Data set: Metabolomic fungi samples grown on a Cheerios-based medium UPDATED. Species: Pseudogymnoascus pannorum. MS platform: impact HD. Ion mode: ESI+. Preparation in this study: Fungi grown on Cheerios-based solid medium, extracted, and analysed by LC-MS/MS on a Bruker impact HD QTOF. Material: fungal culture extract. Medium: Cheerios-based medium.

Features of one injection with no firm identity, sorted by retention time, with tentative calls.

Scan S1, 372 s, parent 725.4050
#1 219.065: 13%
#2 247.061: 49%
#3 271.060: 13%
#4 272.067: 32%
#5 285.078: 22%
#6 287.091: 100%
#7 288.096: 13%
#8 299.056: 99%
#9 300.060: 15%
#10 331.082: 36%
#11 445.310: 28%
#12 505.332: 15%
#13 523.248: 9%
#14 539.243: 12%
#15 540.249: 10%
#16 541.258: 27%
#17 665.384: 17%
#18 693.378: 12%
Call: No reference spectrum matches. No formula scored well. Neutral losses: CH4O to 693.378, C2H4O2 to 665.384.

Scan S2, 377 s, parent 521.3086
#1 123.041: 3%
#2 133.099: 2%
#3 137.057: 2%
#4 179.070: 3% = C10H11O3+
#5 195.099: 3% = C9H16NaO3+
#6 223.094: 2% = C10H16NaO4+
#7 235.132: 2%
#8 237.107: 3%
#9 255.120: 2%
#10 279.120: 3%
#11 307.154: 2% = C17H23O5+
#12 347.182: 2% = C18H28NaO5+
#13 465.242: 12% = C23H38NaO8+
#14 466.248: 4%
#15 467.254: 4%
#16 468.263: 2%
#17 519.382: 3%
#18 521.309: 100% = C27H46NaO8+ (precursor)
Call: Ion C27H46NaO8+, likely [M+Na]+ of C27H46O8; structure open. A better scan would help confirm this.

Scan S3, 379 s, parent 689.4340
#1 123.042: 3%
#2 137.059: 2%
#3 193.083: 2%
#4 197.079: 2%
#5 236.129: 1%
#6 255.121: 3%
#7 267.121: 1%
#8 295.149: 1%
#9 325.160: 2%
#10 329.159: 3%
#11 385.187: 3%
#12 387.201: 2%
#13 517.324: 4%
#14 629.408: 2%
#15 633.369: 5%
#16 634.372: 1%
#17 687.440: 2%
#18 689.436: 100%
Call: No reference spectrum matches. No formula scored well. Neutral losses: C4H8 to 633.369, C2H4O2 to 629.408.

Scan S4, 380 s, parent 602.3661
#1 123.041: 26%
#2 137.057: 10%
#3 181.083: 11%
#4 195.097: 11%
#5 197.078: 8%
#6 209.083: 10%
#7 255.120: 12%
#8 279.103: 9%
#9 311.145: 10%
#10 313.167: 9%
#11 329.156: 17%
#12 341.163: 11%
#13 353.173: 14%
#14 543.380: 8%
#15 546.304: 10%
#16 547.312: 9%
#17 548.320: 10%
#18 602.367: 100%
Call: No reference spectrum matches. No formula scored well. Neutral losses: C4H8 to 546.304.

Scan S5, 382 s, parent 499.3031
#1 123.042: 18%
#2 123.081: 5% = C8H11O+
#3 177.089: 4% = C9H14NaO2+
#4 179.070: 4% = C10H11O3+
#5 181.083: 5% = C8H14NaO3+
#6 193.083: 5% = C9H14NaO3+
#7 197.078: 7% = C8H14NaO4+
#8 211.096: 4% = C11H15O4+
#9 221.115: 4% = C11H18NaO3+
#10 223.093: 4% = C10H16NaO4+
#11 237.110: 10%
#12 239.092: 4% = C12H15O5+
#13 253.103: 5% = C11H18NaO5+
#14 255.119: 4% = C11H20NaO5+
#15 267.121: 6%
#16 271.168: 4%
#17 295.154: 4% = C16H23O5+
#18 499.305: 100% = C28H44NaO6+ (precursor)
Call: Tentative composition C28H44NaO6+. A better scan would help confirm this.

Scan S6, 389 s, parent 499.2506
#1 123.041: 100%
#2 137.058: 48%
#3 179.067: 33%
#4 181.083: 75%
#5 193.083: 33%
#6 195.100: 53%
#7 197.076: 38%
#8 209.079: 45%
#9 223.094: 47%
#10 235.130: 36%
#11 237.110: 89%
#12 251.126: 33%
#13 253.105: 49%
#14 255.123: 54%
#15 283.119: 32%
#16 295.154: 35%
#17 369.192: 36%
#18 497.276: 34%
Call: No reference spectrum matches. No formula scored well.

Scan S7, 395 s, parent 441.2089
#1 109.063: 22% = C5H10NaO+
#2 121.061: 23% = C6H10NaO+
#3 123.041: 100%
#4 137.059: 46%
#5 179.067: 44% = C8H12NaO3+
#6 181.050: 35% = C9H9O4+
#7 181.083: 44% = C8H14NaO3+
#8 193.084: 30%
#9 195.099: 31% = C9H16NaO3+
#10 197.078: 48% = C8H14NaO4+
#11 209.077: 60% = C9H14NaO4+
#12 221.113: 24% = C11H18NaO3+
#13 223.095: 29%
#14 237.107: 34% = C11H18NaO4+
#15 237.144: 27% = C12H22NaO3+
#16 251.089: 27% = C11H16NaO5+
#17 251.123: 47% = C12H20NaO4+
#18 255.120: 33%
Call: Ion C20H34NaO9+, likely [M+Na]+ of C20H34O9; structure open. A better scan would help confirm this.

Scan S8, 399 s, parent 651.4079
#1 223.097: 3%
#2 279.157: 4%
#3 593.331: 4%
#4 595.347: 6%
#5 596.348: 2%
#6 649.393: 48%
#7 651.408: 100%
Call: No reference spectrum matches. Tentative formulas, best first: C34H60NaO10+ (score 0.18, explains 94%). Neutral losses: C4H8 to 595.347.

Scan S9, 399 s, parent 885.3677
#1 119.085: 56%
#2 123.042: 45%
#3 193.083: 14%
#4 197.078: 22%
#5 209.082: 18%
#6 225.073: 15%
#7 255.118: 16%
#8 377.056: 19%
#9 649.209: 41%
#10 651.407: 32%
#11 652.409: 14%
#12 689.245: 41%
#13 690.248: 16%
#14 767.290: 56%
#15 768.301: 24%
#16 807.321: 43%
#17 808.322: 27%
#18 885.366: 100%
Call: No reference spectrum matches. No formula scored well. Neutral losses: C6H6 to 807.321. Fragments with one fitting formula: 119.085 C9H11+.

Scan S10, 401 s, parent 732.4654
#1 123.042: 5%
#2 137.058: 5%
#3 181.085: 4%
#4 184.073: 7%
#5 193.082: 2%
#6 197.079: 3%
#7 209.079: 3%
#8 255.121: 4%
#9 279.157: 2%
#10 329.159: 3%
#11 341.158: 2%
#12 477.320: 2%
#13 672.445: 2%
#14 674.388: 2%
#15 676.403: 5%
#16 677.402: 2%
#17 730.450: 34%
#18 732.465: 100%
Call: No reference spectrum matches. Tentative formulas, best first: C39H67NNaO10+ (score 0.13, explains 96%). Neutral losses: C4H8 to 676.403.

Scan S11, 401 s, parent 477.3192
#1 123.042: 11%
#2 137.055: 6%
#3 153.055: 32% = C8H9O3+
#4 171.065: 15% = C8H11O4+
#5 177.088: 6% = C9H14NaO2+
#6 179.071: 6% = C10H11O3+
#7 181.085: 8% = C10H13O3+
#8 193.084: 8% = C9H14NaO3+
#9 221.115: 6% = C11H18NaO3+
#10 279.118: 6% = C13H20NaO5+
#11 305.174: 6% = C16H26NaO4+
#12 365.195: 28% = C18H30NaO6+
#13 366.196: 7%
#14 417.299: 7%
#15 474.347: 6%
#16 475.348: 13%
#17 475.409: 12%
#18 477.319: 100% = C26H46NaO6+ (precursor)
Call: Ion C26H46NaO6+, likely [M+Na]+ of C26H46O6; structure open. A better scan would help confirm this.

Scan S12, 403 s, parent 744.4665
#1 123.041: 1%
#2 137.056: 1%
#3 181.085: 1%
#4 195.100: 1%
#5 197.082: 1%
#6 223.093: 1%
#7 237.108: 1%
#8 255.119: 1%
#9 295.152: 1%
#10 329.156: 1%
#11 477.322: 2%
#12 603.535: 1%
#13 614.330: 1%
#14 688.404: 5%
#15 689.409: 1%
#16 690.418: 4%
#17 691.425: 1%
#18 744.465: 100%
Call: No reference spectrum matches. Tentative formulas, best first: C40H67NNaO10+ (score 0.13, explains 95%). Neutral losses: C4H8 to 688.404.

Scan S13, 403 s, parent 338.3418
#1 83.087: 7%
#2 97.099: 6%
#3 100.076: 5% = C5H10NO+
#4 107.084: 4% = C8H11+
#5 114.092: 5% = C6H12NO+
#6 121.102: 10%
#7 123.043: 8%
#8 123.081: 10% = C8H11O+
#9 135.119: 6%
#10 137.056: 4%
#11 149.131: 5% = C11H17+
#12 183.063: 5%
#13 209.078: 17%
#14 223.095: 8%
#15 256.263: 100% = C16H34NO+
#16 257.266: 20%
#17 279.118: 5%
#18 338.343: 27% = C22H44NO+ (precursor)
Call: Ion C22H44NO+, likely [M+H]+ of C22H43NO; structure open. A better scan would help confirm this.

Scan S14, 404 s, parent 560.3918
#1 123.041: 30%
#2 137.057: 17%
#3 179.067: 10% = C8H12NaO3+
#4 179.108: 9%
#5 181.082: 15% = C8H14NaO3+
#6 195.101: 10% = C11H15O3+
#7 197.079: 20%
#8 209.077: 18% = C9H14NaO4+
#9 236.130: 17%
#10 237.111: 12% = C13H17O4+
#11 239.090: 10%
#12 283.116: 8%
#13 295.148: 9%
#14 313.164: 11% = C16H25O6+
#15 388.246: 11% = C21H35NNaO4+
#16 448.268: 15% = C23H39NNaO6+
#17 500.372: 15%
#18 560.392: 100% = C31H55NNaO6+ (precursor)
Call: Tentative composition C31H55NNaO6+. A better scan would help confirm this.

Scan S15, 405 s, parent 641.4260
#1 187.074: 23% = C12H11O2+
#2 215.070: 35% = C13H11O3+
#3 217.085: 32% = C13H13O3+
#4 219.065: 67% = C12H11O4+
#5 233.081: 70% = C13H13O4+
#6 235.096: 43% = C13H15O4+
#7 243.065: 25% = C14H11O4+
#8 245.082: 20% = C14H13O4+
#9 261.076: 77% = C14H13O5+
#10 263.092: 80% = C14H15O5+
#11 275.128: 38% = C16H19O4+
#12 279.087: 83% = C14H15O6+
#13 289.143: 42% = C17H21O4+
#14 307.081: 100% = C15H15O7+
#15 317.139: 64% = C18H21O5+
#16 335.151: 26%
#17 381.155: 20%
#18 639.387: 47%
Call: Tentative composition C35H61O10+. This ion alone may not settle the call.
